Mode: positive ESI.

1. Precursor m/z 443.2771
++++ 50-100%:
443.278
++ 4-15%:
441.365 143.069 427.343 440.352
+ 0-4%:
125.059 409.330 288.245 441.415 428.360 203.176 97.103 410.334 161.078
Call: By mass alone: 125.059 C7H9O2+. Retention 8.3 min.

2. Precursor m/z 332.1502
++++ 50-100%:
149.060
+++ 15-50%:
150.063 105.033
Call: Best ion formula, uncertain: C18H22NO5+. Another ion of the same compound would help confirm this. Retention 9.5 min.
Peak assignments: 105.033 = C7H5O+; 149.060 = C9H9O2+

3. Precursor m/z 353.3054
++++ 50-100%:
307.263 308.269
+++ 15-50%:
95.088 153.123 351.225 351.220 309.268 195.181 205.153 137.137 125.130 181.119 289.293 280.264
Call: Best ion formula, uncertain: C22H41O3+. Some main peaks are unassigned, so the spectrum may be mixed. Retention 8.1 min.

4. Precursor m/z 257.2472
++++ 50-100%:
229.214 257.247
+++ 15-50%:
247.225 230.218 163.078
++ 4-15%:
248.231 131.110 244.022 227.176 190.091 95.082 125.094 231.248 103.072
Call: Tentatively Ethyl myristate, CCCCCCCCCCCCCC(=O)OCC or a related isomer (C16H32O2, [M+H]+). Likely class: Fatty Acyls. Retention 8.3 min.
Peak assignments: 229.214 = C14H29O2+ (C2H4 lost); 257.247 = C16H33O2+ (precursor)
Structure candidates for C16H32O2 [M+H]+, most likely first: Ethyl myristate, CCCCCCCCCCCCCC(=O)OCC (56%); Methyl pentadecanoate, CCCCCCCCCCCCCCC(=O)OC (4%); other (40%)

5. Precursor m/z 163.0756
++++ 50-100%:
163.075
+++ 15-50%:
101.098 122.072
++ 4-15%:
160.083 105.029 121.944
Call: Best ion formula, uncertain: C10H11O2+. Retention 9.9 min.

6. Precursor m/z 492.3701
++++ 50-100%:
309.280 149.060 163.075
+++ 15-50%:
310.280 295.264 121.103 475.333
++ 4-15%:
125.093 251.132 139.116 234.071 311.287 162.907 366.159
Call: Best ion formula, uncertain: C29H50NO5+. Retention 8.9 min.

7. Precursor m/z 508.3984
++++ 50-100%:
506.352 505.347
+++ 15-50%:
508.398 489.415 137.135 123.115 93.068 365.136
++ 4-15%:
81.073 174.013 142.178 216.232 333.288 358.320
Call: Best ion formula, uncertain: C30H54NO5+. This scan alone may not settle the call. Some main peaks are unassigned, so the spectrum may be mixed. Retention 8.2 min.

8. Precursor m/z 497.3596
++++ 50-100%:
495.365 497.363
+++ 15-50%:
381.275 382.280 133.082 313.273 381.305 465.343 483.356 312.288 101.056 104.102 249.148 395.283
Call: No confident match or formula. Retention 8.0 min.

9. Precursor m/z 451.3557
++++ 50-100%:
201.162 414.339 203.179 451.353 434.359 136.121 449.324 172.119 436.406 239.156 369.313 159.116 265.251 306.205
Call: Best ion formula, uncertain: C31H47O2+. This scan alone may not settle the call. Some main peaks are unassigned, so the spectrum may be mixed. Retention 8.1 min.

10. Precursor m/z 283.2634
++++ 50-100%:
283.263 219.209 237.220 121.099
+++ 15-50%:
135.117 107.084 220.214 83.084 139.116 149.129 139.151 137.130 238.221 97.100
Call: Composition C18H35O2+; not identified further. This scan alone may not settle the call. Some main peaks are unassigned, so the spectrum may be mixed. Retention 8.5 min.

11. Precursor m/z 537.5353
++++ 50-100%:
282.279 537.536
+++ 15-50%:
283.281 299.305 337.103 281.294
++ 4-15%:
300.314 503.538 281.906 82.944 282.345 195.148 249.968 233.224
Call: Likely formula C34H68N2O2 ([M+H]+, ion C34H69N2O2+). Likely class: Fatty Acyls. Retention 9.3 min.
Peak assignments: 195.148 = C11H19N2O+; 281.294 = C18H37N2+; 282.279 = C18H36NO+; 299.305 = C18H39N2O+; 537.536 = C34H69N2O2+ (precursor)
Structure candidates for C34H68N2O2 [M+H]+, most likely first: N-[2-(hexadecanoylamino)ethyl]hexadecanamide, CCCCCCCCCCCCCCCC(=O)NCCNC(=O)CCCCCCCCCCCCCCC (29%); 2-hexyl-N-[2-(2-hexyldecanoylamino)ethyl]decanamide, CCCCCCCCC(CCCCCC)C(=O)NCCNC(=O)C(CCCCCC)CCCCCCCC (6%); other (65%)

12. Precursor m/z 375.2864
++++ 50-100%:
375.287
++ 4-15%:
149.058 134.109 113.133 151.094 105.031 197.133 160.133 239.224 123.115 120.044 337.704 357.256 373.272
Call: Best ion formula, uncertain: C22H40NaO3+. Another ion of the same compound would help confirm this. Retention 8.1 min.

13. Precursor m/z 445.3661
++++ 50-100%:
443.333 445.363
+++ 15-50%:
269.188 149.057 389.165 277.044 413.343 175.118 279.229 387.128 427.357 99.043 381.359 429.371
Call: Best ion formula, uncertain: C29H49O3+. This scan alone may not settle the call. Some main peaks are unassigned, so the spectrum may be mixed. Retention 8.1 min.

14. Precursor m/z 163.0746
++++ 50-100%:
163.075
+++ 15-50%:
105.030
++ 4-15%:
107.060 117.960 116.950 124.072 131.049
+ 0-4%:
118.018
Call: Best ion formula, uncertain: C10H11O2+. This scan alone may not settle the call. Retention 8.8 min.

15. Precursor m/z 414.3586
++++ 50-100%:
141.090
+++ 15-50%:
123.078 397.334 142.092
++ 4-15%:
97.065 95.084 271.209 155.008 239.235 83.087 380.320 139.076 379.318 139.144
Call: Composition C24H48NO4+; not identified further. Retention 8.4 min.

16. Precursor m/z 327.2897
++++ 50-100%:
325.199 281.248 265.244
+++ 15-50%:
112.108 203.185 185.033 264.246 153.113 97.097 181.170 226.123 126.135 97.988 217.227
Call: Best ion formula, uncertain: C20H39O3+. The call may need more than this one scan. Some main peaks are unassigned, so the spectrum may be mixed. Retention 8.0 min.

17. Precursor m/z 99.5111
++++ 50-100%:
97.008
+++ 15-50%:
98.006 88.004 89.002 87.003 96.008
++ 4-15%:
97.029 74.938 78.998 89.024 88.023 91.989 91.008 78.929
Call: No confident match or formula. Retention 10.0 min.

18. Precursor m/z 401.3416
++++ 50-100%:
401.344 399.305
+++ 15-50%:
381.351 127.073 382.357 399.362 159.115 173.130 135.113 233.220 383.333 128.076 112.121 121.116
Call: No confident match or formula. Retention 8.3 min.

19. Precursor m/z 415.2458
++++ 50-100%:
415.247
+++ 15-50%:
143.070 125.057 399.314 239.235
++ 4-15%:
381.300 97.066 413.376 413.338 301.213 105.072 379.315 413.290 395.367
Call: Unknown. Retention 7.8 min.

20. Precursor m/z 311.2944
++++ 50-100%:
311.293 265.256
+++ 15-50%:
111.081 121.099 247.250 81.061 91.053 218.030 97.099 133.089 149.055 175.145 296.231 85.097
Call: Best ion formula, uncertain: C20H39O2+. Some main peaks are unassigned, so the spectrum may be mixed. Retention 7.7 min.

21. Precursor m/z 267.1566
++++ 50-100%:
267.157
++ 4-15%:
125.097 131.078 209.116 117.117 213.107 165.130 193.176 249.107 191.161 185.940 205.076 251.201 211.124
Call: Best ion formula, uncertain: C13H24NaO4+. The call may need more than this one scan. Retention 9.0 min.

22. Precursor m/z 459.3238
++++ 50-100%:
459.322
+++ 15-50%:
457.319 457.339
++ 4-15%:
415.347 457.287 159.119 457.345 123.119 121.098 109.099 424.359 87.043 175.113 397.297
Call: Best ion formula, uncertain: C30H44NaO2+. Another ion of the same compound would help confirm this. Retention 8.2 min.

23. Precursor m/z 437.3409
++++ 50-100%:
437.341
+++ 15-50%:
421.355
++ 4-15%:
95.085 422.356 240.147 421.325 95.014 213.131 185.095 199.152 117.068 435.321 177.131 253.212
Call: Best ion formula, uncertain: C30H45O2+. This scan alone may not settle the call. Retention 8.2 min.

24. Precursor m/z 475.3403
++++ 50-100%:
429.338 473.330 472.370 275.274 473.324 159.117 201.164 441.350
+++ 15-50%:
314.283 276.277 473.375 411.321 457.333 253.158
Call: Best ion formula, uncertain: C29H47O5+. This scan alone may not settle the call. Some main peaks are unassigned, so the spectrum may be mixed. Retention 7.8 min.

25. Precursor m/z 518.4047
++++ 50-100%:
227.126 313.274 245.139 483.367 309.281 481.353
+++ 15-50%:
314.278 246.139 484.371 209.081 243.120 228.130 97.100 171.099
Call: Best ion formula, uncertain: C28H56NO7+. Retention 7.9 min.

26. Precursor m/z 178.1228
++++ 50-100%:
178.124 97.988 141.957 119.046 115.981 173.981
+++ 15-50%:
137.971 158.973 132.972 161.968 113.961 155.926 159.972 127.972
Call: No confident match or formula. Retention 10.0 min.

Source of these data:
Organism or sample type: Homo sapiens
MS platform: maXis
Preparation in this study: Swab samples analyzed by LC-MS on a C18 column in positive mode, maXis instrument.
Material: skin swab, ear
Method: C18 column, positive mode, maXis
Data set: Surferbiome London
Tags: surferbiome, american gut
